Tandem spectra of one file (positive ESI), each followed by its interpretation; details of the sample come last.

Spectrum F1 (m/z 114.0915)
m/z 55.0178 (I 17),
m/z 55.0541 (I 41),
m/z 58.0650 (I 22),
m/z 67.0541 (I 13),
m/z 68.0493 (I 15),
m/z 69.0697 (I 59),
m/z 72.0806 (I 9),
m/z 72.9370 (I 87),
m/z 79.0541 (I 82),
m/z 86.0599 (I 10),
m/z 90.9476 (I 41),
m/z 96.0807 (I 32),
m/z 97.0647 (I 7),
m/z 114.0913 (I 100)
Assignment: Likely formula C6H11NO ([M+H]+, ion C6H12NO+). (p = 0.79). Retention 9.7 min.
Possible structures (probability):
0.12 Caprolactam, OC1=NCCCCC1 as [M+H]+
0.04 Aminocaproic acid, NCCCCCC(=O)O as [M+H-H2O]+
0.04 Leucine, CC(C)CC(N)C(=O)O as [M+H-H2O]+
0.03 3-iminohexan-2-one, CCCC(=N)C(C)=O as [M+H]+
0.77 something else
Annotated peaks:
55.0178 C3H3O+ (loss of C3H9N)
55.0541 C4H7+ (loss of C2H5NO)
58.0650 C3H8N+ (loss of C3H4O)
67.0541 C5H7+ (loss of CH5NO)
68.0493 C4H6N+ (loss of C2H6O)
69.0697 C5H9+ (loss of CH3NO)
72.0806 C4H10N+ (loss of C2H2O)
79.0541 C6H7+ (loss of H2O + NH3)
86.0599 C4H8NO+ (loss of C2H4)
96.0807 C6H10N+ (loss of H2O)
97.0647 C6H9O+ (loss of NH3)
114.0913 C6H12NO+ precursor

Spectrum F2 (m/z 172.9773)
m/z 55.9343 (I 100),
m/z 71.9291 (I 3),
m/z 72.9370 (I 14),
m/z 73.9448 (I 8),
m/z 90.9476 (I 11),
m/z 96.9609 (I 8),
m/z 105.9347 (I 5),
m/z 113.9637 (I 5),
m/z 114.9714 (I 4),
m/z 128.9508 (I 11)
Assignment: Likely inorganic or metal-containing ion. (p = 0.80). Retention 9.7 min.

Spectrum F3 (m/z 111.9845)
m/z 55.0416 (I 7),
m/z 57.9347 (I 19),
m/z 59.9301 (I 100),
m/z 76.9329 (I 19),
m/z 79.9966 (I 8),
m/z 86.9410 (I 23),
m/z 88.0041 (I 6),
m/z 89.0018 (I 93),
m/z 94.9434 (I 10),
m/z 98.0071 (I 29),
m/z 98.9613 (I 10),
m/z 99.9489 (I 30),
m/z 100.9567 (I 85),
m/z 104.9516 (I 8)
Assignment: Likely inorganic or metal-containing ion. (p = 0.80). Retention 9.8 min.

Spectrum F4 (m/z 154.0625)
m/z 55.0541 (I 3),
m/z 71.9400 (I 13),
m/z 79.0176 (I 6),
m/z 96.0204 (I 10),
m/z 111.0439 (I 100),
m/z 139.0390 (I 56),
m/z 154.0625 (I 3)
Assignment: By mass alone: 139.0390 C7H7O3+, 111.0439 C6H7O2+, 79.0176 C5H3O+. Candidate ion formulas, none certain: C4H13NO3P+ (score 0.26, explains 84%). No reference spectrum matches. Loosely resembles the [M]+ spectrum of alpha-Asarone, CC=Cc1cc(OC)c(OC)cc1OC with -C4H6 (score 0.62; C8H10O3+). Retention 9.8 min.

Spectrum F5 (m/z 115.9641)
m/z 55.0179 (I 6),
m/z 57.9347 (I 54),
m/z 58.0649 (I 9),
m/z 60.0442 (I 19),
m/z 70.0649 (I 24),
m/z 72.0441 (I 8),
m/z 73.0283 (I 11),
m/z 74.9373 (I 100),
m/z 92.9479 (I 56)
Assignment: Likely nickel adduct ion: NiC2H4NO+. (p = 0.86). Retention 9.9 min.

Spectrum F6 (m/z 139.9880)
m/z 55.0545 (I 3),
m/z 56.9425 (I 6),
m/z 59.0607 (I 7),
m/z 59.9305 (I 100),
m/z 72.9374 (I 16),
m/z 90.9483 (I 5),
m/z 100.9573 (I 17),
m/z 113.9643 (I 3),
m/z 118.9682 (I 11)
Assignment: Likely inorganic or metal-containing ion. (p = 0.80). Retention 9.9 min.

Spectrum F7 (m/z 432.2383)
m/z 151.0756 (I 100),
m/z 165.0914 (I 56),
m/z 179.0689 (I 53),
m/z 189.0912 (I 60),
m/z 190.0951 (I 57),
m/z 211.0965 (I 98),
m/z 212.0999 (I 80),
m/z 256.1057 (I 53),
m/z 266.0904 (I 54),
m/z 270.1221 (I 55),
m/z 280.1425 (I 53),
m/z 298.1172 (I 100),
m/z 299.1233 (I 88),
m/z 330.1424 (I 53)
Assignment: By mass alone: 165.0914 C10H13O2+, 151.0756 C9H11O2+. No confident formula. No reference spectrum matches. Retention 9.9 min.

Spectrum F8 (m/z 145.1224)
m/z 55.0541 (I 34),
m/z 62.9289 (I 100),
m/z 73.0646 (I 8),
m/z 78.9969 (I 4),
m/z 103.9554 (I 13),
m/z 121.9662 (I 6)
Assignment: The ion is C8H17O2+. Some main peaks are unassigned, so the spectrum may be mixed. Retention 9.9 min.

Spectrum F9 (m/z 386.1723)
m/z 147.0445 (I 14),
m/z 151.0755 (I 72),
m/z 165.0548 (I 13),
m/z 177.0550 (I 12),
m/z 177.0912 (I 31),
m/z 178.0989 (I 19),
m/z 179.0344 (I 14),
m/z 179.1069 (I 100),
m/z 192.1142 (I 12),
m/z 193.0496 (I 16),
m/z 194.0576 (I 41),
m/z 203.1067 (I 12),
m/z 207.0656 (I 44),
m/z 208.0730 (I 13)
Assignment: By mass alone: 151.0755 C9H11O2+. Candidate ion formulas, none certain: C19H29ClNO5+ (score 0.08, explains 100%). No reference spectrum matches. Retention 9.9 min.

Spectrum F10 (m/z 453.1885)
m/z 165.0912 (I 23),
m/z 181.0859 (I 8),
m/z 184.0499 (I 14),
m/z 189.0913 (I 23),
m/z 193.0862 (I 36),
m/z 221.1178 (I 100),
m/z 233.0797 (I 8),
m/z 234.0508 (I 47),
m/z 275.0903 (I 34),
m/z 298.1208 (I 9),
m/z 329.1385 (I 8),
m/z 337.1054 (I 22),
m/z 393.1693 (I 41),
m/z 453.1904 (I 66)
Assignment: Tentatively C=CCc1cc(OC)c(OC(C)C(OC(C)=O)c2ccc(OC)c(OC)c2)c(OC)c1 or a related isomer (C24H30O7, [M+Na]+). (p = 0.58). Retention 9.9 min.
Possible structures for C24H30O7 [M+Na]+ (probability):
0.18 C=CCc1cc(OC)c(OC(C)C(OC(C)=O)c2ccc(OC)c(OC)c2)c(OC)c1
0.03 COc1cc(CC(COC(C)=O)C(C)Cc2ccc3c(c2)OCO3)cc(OC)c1OC (in silico)
0.79 something else
Annotated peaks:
165.0912 C10H13O2+
181.0859 C10H13O3+
184.0499 C10H9NaO2+•
189.0913 C12H13O2+
193.0862 C11H13O3+
221.1178 C13H17O3+
233.0797 C13H13O4+
275.0903 C15H15O5+
329.1385 C19H21O5+
337.1054 C18H18NaO5+
393.1693 C24H25O5+ (loss of H5NaO2)
453.1904 C24H30NaO7+ precursor

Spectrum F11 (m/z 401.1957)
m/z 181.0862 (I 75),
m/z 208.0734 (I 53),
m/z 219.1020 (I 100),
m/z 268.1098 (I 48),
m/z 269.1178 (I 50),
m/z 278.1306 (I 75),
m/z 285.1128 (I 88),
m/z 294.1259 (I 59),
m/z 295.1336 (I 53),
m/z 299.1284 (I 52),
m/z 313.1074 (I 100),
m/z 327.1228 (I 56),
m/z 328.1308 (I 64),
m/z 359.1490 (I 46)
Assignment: Likely formula C23H28O6 ([M+H]+, ion C23H29O6+). (p = 0.82). Retention 10.0 min.
Annotated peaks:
181.0862 C10H13O3+
208.0734 C11H12O4+•
219.1020 C13H15O3+
268.1098 C17H16O3+•
269.1178 C17H17O3+
278.1306 C19H18O2+•
285.1128 C17H17O4+
295.1336 C19H19O3+
299.1284 C18H19O4+
313.1074 C18H17O5+ (loss of C5H12O)
327.1228 C19H19O5+ (loss of C4H10O)
328.1308 C19H20O5+•
359.1490 C20H23O6+ (loss of C3H6)

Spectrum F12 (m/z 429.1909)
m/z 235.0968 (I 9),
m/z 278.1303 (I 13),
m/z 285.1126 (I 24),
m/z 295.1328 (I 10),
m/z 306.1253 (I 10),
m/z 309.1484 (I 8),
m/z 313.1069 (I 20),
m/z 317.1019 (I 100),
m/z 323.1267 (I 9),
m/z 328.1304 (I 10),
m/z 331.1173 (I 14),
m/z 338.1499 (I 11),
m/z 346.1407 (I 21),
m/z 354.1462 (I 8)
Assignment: Tentative composition C24H29O7+. (p = 0.61). Retention 10.0 min.
Annotated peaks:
235.0968 C13H15O4+
278.1303 C19H18O2+•
285.1126 C17H17O4+
295.1328 C19H19O3+
309.1484 C20H21O3+
313.1069 C18H17O5+
317.1019 C17H17O6+
323.1267 C20H19O4+
331.1173 C18H19O6+ (loss of C6H10O)
346.1407 C19H22O6+•

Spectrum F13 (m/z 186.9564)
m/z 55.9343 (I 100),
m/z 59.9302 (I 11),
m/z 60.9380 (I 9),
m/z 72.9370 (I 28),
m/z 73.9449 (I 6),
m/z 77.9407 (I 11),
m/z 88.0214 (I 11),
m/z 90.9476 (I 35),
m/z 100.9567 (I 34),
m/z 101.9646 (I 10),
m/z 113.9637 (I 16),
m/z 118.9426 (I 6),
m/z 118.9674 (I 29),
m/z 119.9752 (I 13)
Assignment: Likely inorganic or metal-containing ion. (p = 0.80). Retention 10.1 min.

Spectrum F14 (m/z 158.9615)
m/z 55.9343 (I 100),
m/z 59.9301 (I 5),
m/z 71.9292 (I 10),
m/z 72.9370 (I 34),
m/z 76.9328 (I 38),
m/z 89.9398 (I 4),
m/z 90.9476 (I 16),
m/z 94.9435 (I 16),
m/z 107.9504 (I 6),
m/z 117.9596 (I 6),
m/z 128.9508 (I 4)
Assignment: Likely inorganic or metal-containing ion. (p = 0.80). Retention 10.1 min.

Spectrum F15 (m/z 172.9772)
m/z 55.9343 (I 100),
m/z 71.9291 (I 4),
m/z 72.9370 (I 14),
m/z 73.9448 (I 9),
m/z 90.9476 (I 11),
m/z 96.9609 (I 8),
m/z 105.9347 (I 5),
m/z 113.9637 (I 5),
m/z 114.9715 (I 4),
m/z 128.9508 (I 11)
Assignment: Likely inorganic or metal-containing ion. (p = 0.80). Retention 10.1 min.

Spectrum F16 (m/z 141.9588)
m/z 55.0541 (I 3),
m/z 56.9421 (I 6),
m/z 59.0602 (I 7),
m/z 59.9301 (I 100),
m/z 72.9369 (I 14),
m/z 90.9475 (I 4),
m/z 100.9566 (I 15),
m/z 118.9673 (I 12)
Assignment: Likely inorganic or metal-containing ion. (p = 0.80). Retention 10.1 min.

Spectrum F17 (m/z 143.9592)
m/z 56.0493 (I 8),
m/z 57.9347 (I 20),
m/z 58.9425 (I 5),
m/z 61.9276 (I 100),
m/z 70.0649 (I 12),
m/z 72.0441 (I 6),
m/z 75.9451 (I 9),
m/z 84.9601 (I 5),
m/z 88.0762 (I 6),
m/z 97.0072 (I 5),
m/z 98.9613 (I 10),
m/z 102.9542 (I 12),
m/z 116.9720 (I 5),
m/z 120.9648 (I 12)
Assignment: Likely inorganic or metal-containing ion. (p = 0.80). Retention 10.1 min.

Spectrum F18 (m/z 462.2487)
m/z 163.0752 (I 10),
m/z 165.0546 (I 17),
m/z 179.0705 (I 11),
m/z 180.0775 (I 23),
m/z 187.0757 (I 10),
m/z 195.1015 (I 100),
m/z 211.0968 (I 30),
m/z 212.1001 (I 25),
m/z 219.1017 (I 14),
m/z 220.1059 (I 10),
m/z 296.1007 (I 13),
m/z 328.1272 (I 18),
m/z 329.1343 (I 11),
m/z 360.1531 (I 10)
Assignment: Tentative composition C25H36NO7+. (p = 0.61). Retention 10.2 min.
Annotated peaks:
163.0752 C10H11O2+
165.0546 C9H9O3+
179.0705 C10H11O3+
180.0775 C10H12O3+•
187.0757 C12H11O2+
195.1015 C11H15O3+
211.0968 C11H15O4+
219.1017 C13H15O3+

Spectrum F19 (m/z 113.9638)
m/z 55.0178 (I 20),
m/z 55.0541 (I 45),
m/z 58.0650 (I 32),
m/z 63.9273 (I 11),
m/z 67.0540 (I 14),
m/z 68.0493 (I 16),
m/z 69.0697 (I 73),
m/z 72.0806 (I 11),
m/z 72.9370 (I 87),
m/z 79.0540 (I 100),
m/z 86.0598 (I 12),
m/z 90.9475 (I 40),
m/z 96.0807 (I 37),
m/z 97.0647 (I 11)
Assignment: No confident formula. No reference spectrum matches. Retention 10.3 min.

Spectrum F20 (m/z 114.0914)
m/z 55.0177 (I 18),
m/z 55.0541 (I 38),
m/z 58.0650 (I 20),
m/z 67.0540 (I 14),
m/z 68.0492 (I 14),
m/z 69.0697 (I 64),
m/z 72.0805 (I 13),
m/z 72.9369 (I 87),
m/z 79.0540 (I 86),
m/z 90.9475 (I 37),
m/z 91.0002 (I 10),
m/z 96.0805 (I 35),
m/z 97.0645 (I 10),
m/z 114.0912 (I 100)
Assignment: Likely formula C6H11NO ([M+H]+, ion C6H12NO+). (p = 0.79). Retention 10.3 min.
Possible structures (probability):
0.12 Caprolactam, OC1=NCCCCC1 as [M+H]+
0.04 Aminocaproic acid, NCCCCCC(=O)O as [M+H-H2O]+
0.04 Leucine, CC(C)CC(N)C(=O)O as [M+H-H2O]+
0.03 3-iminohexan-2-one, CCCC(=N)C(C)=O as [M+H]+
0.77 something else
Annotated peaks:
55.0177 C3H3O+ (loss of C3H9N)
55.0541 C4H7+ (loss of C2H5NO)
58.0650 C3H8N+ (loss of C3H4O)
67.0540 C5H7+ (loss of CH5NO)
68.0492 C4H6N+ (loss of C2H6O)
69.0697 C5H9+ (loss of CH3NO)
72.0805 C4H10N+ (loss of C2H2O)
79.0540 C6H7+ (loss of H2O + NH3)
96.0805 C6H10N+ (loss of H2O)
97.0645 C6H9O+ (loss of NH3)
114.0912 C6H12NO+ precursor

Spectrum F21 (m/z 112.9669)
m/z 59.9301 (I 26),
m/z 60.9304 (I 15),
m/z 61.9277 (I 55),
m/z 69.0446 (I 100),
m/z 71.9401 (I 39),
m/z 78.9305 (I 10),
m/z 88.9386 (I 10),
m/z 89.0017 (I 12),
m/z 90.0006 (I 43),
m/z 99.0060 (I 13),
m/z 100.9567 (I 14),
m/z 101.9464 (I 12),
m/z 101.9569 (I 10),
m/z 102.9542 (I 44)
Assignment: Likely inorganic or metal-containing ion. (p = 0.80). Retention 10.3 min.

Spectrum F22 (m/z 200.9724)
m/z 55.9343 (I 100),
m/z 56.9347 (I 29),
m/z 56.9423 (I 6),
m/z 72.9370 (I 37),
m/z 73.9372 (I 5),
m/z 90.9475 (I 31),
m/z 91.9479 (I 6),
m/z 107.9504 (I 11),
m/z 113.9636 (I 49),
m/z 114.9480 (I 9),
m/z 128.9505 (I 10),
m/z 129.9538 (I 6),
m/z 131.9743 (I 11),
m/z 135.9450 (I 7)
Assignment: Likely inorganic or metal-containing ion. (p = 0.80). Retention 10.3 min.

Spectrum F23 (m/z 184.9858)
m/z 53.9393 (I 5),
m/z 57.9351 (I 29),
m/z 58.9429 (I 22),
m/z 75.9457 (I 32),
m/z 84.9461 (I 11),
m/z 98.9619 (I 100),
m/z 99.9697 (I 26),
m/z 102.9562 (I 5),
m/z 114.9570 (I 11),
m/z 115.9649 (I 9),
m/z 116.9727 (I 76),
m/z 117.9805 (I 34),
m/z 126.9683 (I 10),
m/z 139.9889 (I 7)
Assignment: Likely inorganic or metal-containing ion. (p = 0.80). Retention 10.3 min.

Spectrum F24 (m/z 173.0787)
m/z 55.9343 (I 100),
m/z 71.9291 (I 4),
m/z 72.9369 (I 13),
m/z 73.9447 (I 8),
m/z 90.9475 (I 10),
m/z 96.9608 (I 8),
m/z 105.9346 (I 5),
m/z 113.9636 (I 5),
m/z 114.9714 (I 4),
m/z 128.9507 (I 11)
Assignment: Likely inorganic or metal-containing ion. (p = 0.80). Retention 10.3 min.

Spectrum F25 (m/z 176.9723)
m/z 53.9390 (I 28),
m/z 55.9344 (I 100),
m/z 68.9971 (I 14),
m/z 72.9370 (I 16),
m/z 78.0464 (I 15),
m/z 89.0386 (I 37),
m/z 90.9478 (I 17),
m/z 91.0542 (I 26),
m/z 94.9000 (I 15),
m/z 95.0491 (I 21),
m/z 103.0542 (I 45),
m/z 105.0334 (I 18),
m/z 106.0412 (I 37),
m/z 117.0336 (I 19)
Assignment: Likely inorganic or metal-containing ion. This scan alone may not settle the call. (p = 0.78). Retention 10.4 min.

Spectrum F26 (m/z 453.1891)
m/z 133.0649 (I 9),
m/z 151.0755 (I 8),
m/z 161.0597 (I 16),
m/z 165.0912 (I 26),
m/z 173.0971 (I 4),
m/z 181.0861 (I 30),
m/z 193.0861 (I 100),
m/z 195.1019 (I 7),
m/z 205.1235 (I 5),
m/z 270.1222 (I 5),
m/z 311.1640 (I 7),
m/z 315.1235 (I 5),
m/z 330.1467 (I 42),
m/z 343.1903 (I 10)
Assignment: Likely C=CCc1cc(OC)c(OC(C)C(OC(C)=O)c2ccc(OC)c(OC)c2)c(OC)c1 or a close isomer (C24H30O7, [M+Na]+). (p = 0.85). Retention 10.4 min.
Possible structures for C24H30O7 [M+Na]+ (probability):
0.05 C=CCc1cc(OC)c(OC(C)C(OC(C)=O)c2ccc(OC)c(OC)c2)c(OC)c1
0.05 C=CCc1ccc(OC)c(OC(C)C(OC(C)=O)c2ccc(OC)c(OC)c2)c1OC
0.05 C=CCc1cc(OC)c(OC)cc1OC(C)C(OC(C)=O)c1ccc(OC)c(OC)c1
0.85 something else
Annotated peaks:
133.0649 C9H9O+
151.0755 C9H11O2+
161.0597 C10H9O2+
165.0912 C10H13O2+
181.0861 C10H13O3+
193.0861 C11H13O3+
195.1019 C11H15O3+
311.1640 C20H23O3+
330.1467 C19H22O5+•
343.1903 C21H27O4+

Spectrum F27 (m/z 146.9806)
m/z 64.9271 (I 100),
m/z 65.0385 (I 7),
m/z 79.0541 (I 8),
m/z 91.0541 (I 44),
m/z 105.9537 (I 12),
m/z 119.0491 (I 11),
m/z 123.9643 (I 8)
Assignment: No confident formula. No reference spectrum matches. Retention 10.4 min.

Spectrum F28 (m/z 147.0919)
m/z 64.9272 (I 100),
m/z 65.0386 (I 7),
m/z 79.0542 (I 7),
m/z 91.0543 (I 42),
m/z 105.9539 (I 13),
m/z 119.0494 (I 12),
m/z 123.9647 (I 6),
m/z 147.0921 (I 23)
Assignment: Tentative composition C9H11N2+. The call may need more than this one scan. Some main peaks are unassigned, so the spectrum may be mixed. Retention 10.4 min.

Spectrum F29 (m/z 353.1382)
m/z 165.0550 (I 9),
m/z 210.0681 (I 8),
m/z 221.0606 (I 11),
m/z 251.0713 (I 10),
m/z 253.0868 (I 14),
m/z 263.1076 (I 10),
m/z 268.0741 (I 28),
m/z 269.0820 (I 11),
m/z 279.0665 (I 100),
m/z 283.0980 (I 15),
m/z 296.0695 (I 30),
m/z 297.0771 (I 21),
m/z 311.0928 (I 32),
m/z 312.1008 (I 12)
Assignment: The ion is C21H21O5+. This scan alone may not settle the call. Retention 10.5 min.

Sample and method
Sample origin: Piper
Acquired on: Orbitrap ID-X
Preparation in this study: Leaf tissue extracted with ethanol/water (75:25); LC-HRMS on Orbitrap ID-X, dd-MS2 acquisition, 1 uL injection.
Sample metadata: material: leaf; method: LC-HRMS Orbitrap ID-X, dd-MS2, 1 uL injection; extract: ethanol/water 75:25
Project: Piper Plants LC-HRMS Screening
